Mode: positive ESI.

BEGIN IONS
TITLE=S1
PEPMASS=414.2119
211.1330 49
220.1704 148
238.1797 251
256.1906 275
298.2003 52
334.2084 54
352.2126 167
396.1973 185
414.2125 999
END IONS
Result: Best ion formula, uncertain: C20H32NO8+. Estimated probability 0.72. Retention 202 s.
Peak formulas, by exact mass: m/z 211.1330 C12H19O3+ | m/z 220.1704 C14H22NO+ | m/z 238.1797 C14H24NO2+ | m/z 256.1906 C14H26NO3+ | m/z 298.2003 C16H28NO4+ | m/z 352.2126 C19H30NO5+ loss of CH2O3 | m/z 414.2125 precursor

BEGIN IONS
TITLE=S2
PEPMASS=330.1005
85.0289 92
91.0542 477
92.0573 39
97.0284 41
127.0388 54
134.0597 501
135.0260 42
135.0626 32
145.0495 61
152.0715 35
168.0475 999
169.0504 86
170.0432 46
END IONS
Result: Tentatively Desulfobenzylglucosinolate, OCC1OC(SC(Cc2ccccc2)=NO)C(O)C(O)C1O (C14H19NO6S, [M+H]+). Likely class: Organooxygen compounds. Estimated probability 0.54. Retention 47 s.
Ranked candidates for C14H19NO6S [M+H]+: Desulfobenzylglucosinolate, OCC1OC(SC(Cc2ccccc2)=NO)C(O)C(O)C1O (54%) | other (46%)
Peak formulas, by exact mass: m/z 85.0289 C4H5O2+ | m/z 91.0542 C7H7+ | m/z 97.0284 C5H5O2+ | m/z 127.0388 C6H7O3+ | m/z 134.0597 C8H8NO+ | m/z 135.0260 C8H7S+ | m/z 145.0495 C6H9O4+ | m/z 168.0475 C8H10NOS+

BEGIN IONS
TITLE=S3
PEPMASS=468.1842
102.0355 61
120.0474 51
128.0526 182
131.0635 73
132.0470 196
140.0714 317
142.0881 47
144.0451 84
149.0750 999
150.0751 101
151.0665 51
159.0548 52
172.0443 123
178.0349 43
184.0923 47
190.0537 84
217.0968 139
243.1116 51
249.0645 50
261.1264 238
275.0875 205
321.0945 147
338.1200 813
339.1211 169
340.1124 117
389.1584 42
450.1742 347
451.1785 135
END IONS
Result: Likely formula C18H33N3O7S2 ([M+H]+, ion C18H34N3O7S2+). Likely class: Carboxylic acids and derivatives. Estimated probability 0.76. Retention 185 s.
Peak formulas, by exact mass: m/z 120.0474 C4H10NOS+ | m/z 128.0526 C6H10NS+ | m/z 131.0635 C5H11N2S+ | m/z 132.0470 C5H10NOS+ | m/z 144.0451 C9H6NO+ | m/z 149.0750 C5H13N2OS+ | m/z 150.0751 C5H12NO4+ | m/z 159.0548 C9H7N2O+ | m/z 172.0443 C3H10NO7+ | m/z 184.0923 C4H14N3O5+ | m/z 190.0537 C7H12NO3S+ | m/z 217.0968 C12H13N2O2+ | m/z 243.1116 C14H15N2O2+ | m/z 249.0645 C15H9N2O2+ | m/z 261.1264 C11H21N2O3S+ | m/z 321.0945 C12H21N2O4S2+ | m/z 338.1200 C12H24N3O4S2+ | m/z 340.1124 C15H22N3O2S2+ | m/z 450.1742 C18H32N3O6S2+ loss of H2O

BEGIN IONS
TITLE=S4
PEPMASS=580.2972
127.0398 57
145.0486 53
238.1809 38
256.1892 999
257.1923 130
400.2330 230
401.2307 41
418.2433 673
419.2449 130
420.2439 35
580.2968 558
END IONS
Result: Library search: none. No confident formula. Losses from the precursor: C6H10O5 to 418.2433, C6H12O6 to 400.2330, C12H20O10 to 256.1892. Retention 112 s.

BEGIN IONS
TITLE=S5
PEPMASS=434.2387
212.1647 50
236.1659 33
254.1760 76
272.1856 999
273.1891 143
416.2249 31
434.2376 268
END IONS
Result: Likely formula C20H35NO9 ([M+H]+, ion C20H36NO9+). Estimated probability 0.84. Retention 28 s.
Peak formulas, by exact mass: m/z 212.1647 C12H22NO2+ | m/z 254.1760 C14H24NO3+ | m/z 272.1856 C14H26NO4+ | m/z 434.2376 precursor

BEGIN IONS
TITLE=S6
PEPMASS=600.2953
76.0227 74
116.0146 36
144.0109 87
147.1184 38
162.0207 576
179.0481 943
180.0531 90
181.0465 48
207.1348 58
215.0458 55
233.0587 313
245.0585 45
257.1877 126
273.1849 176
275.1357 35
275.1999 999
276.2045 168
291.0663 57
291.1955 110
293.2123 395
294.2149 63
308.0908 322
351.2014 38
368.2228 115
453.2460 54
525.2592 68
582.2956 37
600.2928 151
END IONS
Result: Likely formula C28H45N3O9S ([M+H]+, ion C28H46N3O9S+). Likely class: Carboxylic acids and derivatives. Estimated probability 0.75. Retention 304 s.
Peak formulas, by exact mass: m/z 144.0109 C5H6NO2S+ | m/z 207.1348 C8H19N2O4+ | m/z 215.0458 C11H7N2O3+ | m/z 257.1877 C16H23N3+• | m/z 273.1849 C18H25O2+ | m/z 275.1999 C18H27O2+ | m/z 291.1955 C18H27O3+ | m/z 453.2460 C24H37O8+ | m/z 525.2592 C26H41N2O7S+ loss of C2H5NO2 | m/z 600.2928 precursor

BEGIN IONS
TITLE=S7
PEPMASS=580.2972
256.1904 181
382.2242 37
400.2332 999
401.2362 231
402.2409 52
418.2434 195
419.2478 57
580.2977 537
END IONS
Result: Best ion formula, uncertain: C26H46NO13+. Estimated probability 0.60. Retention 176 s.
Peak formulas, by exact mass: m/z 256.1904 C14H26NO3+ | m/z 400.2332 C20H34NO7+ | m/z 418.2434 C20H36NO8+ | m/z 580.2977 precursor

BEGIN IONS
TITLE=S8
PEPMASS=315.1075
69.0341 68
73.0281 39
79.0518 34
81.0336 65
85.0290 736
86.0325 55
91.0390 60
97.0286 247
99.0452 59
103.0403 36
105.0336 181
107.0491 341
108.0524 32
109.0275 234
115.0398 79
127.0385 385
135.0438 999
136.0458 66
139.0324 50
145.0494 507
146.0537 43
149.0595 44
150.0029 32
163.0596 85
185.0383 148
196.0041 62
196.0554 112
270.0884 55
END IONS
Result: [M+H]+ of C14H18O8; a weak lead is Mandelic acid O-Glucopyranoside, O=C(O)C(OC1OC(CO)C(O)C(O)C1O)c1ccccc1 or something close to it. Estimated probability 0.51. Retention 62 s.
Ranked candidates for C14H18O8 [M+H]+: Mandelic acid O-Glucopyranoside, O=C(O)C(OC1OC(CO)C(O)C(O)C1O)c1ccccc1 (51%) | O=C(O)c1ccccc1COC1OC(CO)C(O)C(O)C1O (4%) | other (45%)
Peak formulas, by exact mass: m/z 69.0341 C4H5O+ | m/z 81.0336 C5H5O+ | m/z 85.0290 C4H5O2+ | m/z 91.0390 C3H7O3+ | m/z 97.0286 C5H5O2+ | m/z 105.0336 C7H5O+ | m/z 107.0491 C7H7O+ | m/z 109.0275 C6H5O2+ | m/z 127.0385 C6H7O3+ | m/z 135.0438 C8H7O2+ | m/z 145.0494 C6H9O4+ | m/z 149.0595 C9H9O2+ | m/z 163.0596 C6H11O5+

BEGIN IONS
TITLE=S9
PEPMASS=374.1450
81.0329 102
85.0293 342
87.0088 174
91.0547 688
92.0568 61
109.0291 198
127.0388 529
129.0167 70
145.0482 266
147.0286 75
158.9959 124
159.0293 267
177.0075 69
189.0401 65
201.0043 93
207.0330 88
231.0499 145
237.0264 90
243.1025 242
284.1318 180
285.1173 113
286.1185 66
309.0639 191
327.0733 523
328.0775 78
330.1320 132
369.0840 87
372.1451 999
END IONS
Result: Composition C16H24NO9+; not identified further. Estimated probability 1.00. Retention 214 s.
Peak formulas, by exact mass: m/z 81.0329 C5H5O+ | m/z 85.0293 C4H5O2+ | m/z 91.0547 C7H7+ | m/z 109.0291 C6H5O2+ | m/z 127.0388 C6H7O3+ | m/z 145.0482 C6H9O4+ | m/z 147.0286 C5H7O5+ | m/z 159.0293 C6H7O5+ | m/z 189.0401 C7H9O6+ | m/z 231.0499 C9H11O7+ | m/z 243.1025 C15H15O3+ | m/z 285.1173 C10H21O9+ loss of C6H3N | m/z 330.1320 C15H22O8+•

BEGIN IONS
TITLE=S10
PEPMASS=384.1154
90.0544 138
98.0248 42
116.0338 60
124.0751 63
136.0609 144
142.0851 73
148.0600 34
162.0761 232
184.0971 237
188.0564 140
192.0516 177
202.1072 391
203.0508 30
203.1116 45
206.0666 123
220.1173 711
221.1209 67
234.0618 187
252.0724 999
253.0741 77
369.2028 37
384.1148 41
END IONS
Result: Likely S-N6-succinyladenosine, O=C(O)CC(Nc1ncnc2c1ncn2C1OC(CO)C(O)C1O)C(=O)O (C14H17N5O8, [M+H]+). Estimated probability 0.73. Retention 44 s.
Ranked candidates for C14H17N5O8 [M+H]+: S-N6-succinyladenosine, O=C(O)CC(Nc1ncnc2c1ncn2C1OC(CO)C(O)C1O)C(=O)O (73%) | other (27%)
Peak formulas, by exact mass: m/z 90.0544 C3H8NO2+ | m/z 116.0338 C4H6NO3+ | m/z 124.0751 C7H10NO+ | m/z 142.0851 C7H12NO2+ | m/z 184.0971 C9H14NO3+ | m/z 188.0564 C8H6N5O+ | m/z 192.0516 C7H6N5O2+ | m/z 252.0724 C9H10N5O4+ from *n1cnc2c(NC(CC(=O)O)C(=O)O)ncnc21 | m/z 384.1148 precursor

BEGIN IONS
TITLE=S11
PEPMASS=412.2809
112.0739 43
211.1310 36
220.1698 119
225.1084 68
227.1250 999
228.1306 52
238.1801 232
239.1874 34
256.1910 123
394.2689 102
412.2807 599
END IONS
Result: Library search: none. Tentative formulas, best first: C21H38N3O5+, score 0.82. Top candidate: [M+H]+ of C21H37N3O5. Under C21H38N3O5+: assigned ions: 394.2689 C21H36N3O4+, 256.1910 C14H26NO3+, 238.1801 C14H24NO2+, 220.1698 C14H22NO+. Losses from the precursor: H2O to 394.2689. Retention 159 s.

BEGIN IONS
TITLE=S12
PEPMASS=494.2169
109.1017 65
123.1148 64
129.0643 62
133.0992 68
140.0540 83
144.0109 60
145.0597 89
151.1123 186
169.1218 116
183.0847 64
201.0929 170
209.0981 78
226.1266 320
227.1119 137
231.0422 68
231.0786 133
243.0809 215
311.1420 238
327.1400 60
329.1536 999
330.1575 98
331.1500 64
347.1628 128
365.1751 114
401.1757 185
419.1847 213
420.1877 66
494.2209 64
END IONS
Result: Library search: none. No confident formula. Losses from the precursor: C2H5NO2 to 419.1847, C5H7NO3 to 365.1751. By mass alone: 151.1123 C10H15O+, 145.0597 C5H9N2O3+, 109.1017 C8H13+. Retention 158 s.

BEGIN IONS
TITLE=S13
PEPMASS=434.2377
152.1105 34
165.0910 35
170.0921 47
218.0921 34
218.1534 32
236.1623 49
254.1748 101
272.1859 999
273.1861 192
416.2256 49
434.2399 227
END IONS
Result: Likely formula C20H35NO9 ([M+H]+, ion C20H36NO9+). Estimated probability 0.83. Retention 76 s.
Peak formulas, by exact mass: m/z 254.1748 C14H24NO3+ | m/z 272.1859 C14H26NO4+ | m/z 273.1861 C18H25O2+ | m/z 416.2256 C20H34NO8+ loss of H2O | m/z 434.2399 precursor

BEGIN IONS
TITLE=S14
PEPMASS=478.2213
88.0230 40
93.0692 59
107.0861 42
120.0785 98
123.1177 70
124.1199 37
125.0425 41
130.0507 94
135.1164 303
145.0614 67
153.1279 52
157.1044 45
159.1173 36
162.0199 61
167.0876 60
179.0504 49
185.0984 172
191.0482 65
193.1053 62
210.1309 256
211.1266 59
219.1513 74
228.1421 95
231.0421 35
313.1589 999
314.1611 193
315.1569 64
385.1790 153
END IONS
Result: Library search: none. No confident formula. By mass alone: 153.1279 C10H17O+, 135.1164 C10H15+, 93.0692 C7H9+. Retention 225 s.

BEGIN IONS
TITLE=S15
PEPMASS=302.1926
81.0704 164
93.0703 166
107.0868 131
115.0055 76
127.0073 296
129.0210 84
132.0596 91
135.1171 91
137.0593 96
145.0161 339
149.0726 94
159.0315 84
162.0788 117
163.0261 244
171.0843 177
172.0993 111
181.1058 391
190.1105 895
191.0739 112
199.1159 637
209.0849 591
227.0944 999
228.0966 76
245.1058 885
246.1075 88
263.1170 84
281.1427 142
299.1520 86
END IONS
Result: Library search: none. No confident formula. By mass alone: 135.1171 C10H15+, 93.0703 C7H9+, 81.0704 C6H9+. Retention 162 s.

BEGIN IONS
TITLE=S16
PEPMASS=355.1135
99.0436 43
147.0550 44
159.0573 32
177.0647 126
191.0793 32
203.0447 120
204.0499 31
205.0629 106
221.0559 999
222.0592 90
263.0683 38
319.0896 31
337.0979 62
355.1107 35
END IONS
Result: Likely formula C15H18N2O8 ([M+H]+, ion C15H19N2O8+). Estimated probability 0.88. Retention 73 s.
Peak formulas, by exact mass: m/z 99.0436 C5H7O2+ | m/z 147.0550 C8H7N2O+ | m/z 177.0647 C9H9N2O2+ | m/z 203.0447 C10H7N2O3+ | m/z 221.0559 C10H9N2O4+ | m/z 355.1107 precursor

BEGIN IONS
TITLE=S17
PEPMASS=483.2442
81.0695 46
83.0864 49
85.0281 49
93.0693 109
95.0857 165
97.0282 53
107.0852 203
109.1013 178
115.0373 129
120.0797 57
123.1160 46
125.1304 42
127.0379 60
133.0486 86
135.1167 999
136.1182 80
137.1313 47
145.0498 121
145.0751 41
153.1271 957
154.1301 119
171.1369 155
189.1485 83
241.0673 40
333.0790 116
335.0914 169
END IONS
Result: Best ion formula, uncertain: C21H39O12+. This ion alone may not settle the call. Estimated probability 0.53. Retention 224 s.
Peak formulas, by exact mass: m/z 81.0695 C6H9+ | m/z 83.0864 C6H11+ | m/z 85.0281 C4H5O2+ | m/z 93.0693 C7H9+ | m/z 95.0857 C7H11+ | m/z 97.0282 C5H5O2+ | m/z 107.0852 C8H11+ | m/z 109.1013 C8H13+ | m/z 123.1160 C9H15+ | m/z 127.0379 C6H7O3+ | m/z 133.0486 C5H9O4+ | m/z 135.1167 C10H15+ | m/z 137.1313 C10H17+ | m/z 145.0498 C6H9O4+ | m/z 153.1271 C10H17O+ | m/z 171.1369 C10H19O2+ | m/z 189.1485 C10H21O3+

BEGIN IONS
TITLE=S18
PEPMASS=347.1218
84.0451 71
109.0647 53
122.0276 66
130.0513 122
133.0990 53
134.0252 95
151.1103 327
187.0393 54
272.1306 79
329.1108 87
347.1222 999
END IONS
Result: Composition C15H20N2NaO6+; not identified further. This ion alone may not settle the call. Retention 194 s.

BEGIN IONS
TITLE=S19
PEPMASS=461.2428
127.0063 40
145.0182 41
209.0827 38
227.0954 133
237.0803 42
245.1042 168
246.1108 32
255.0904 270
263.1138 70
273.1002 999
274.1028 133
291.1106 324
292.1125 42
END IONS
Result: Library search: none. Tentative formulas, best first: C20H37N4O6S+, score 0.11. Retention 163 s.

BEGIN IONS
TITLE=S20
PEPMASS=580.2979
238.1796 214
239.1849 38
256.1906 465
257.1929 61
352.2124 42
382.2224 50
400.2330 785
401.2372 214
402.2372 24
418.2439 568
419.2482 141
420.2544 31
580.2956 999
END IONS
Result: Best ion formula, uncertain: C26H46NO13+. Estimated probability 0.60. Retention 60 s.
Peak formulas, by exact mass: m/z 238.1796 C14H24NO2+ | m/z 256.1906 C14H26NO3+ | m/z 352.2124 C19H30NO5+ | m/z 382.2224 C20H32NO6+ | m/z 400.2330 C20H34NO7+ | m/z 418.2439 C20H36NO8+ | m/z 580.2956 precursor

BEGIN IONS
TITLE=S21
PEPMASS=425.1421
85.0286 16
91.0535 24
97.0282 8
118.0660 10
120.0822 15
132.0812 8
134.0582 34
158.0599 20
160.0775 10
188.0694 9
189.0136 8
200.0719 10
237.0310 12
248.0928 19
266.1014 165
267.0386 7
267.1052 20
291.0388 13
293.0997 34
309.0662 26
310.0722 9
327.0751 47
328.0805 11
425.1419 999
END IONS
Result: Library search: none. No confident formula. Losses from the precursor: C5H8O4 to 293.0997. By mass alone: 91.0535 C7H7+, 85.0286 C4H5O2+. Retention 186 s.

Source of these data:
Source given for the study: food metagenome
Mass spectrometer: maXis
Method: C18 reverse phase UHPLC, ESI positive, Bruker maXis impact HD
Material: Papaya_raw
Extract: ethanol-water (19:1)
Food category: food_source_plant
Setting: solid material, frozen
Title: GFOP - Food - Beverage - Data set 1
